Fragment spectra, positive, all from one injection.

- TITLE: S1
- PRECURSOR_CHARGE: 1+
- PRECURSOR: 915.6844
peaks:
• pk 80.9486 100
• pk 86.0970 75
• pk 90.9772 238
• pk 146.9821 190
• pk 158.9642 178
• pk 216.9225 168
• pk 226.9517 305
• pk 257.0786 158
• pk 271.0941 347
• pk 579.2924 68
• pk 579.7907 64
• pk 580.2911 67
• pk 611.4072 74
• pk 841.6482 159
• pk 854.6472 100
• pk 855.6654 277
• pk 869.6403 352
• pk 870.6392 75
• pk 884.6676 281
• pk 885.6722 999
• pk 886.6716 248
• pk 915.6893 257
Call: Precursor loses C2H4O2 to 855.6654. Small ions: 86.0970 C5H12N+. tR 4407 s.

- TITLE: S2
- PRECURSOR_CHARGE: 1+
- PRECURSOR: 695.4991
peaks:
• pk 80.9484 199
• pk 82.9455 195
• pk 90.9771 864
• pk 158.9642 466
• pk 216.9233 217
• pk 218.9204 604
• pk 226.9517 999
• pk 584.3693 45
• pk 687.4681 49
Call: Likely inorganic or metal-containing ion. tR 4439 s.

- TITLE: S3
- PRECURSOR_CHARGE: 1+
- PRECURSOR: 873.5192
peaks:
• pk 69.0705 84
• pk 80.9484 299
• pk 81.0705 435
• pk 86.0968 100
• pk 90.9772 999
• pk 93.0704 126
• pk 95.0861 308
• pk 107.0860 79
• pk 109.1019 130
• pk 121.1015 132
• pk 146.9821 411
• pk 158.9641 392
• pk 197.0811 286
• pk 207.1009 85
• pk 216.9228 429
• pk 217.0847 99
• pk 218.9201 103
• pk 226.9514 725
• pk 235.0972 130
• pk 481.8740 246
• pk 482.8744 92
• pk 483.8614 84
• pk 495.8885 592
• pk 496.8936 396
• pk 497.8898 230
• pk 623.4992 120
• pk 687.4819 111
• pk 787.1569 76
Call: Tentative composition C45H77O16+. Some main peaks are unassigned, so the spectrum may be mixed. tR 4479 s.

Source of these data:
Organism: Bathymodiolus puteoserpentis
MS platform: Q Exactive
Preparation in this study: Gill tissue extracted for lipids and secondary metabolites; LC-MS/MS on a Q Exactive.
Run details: material: gill tissue
Dataset: Bathymodiolus comp
Keywords: metabolomics
Repository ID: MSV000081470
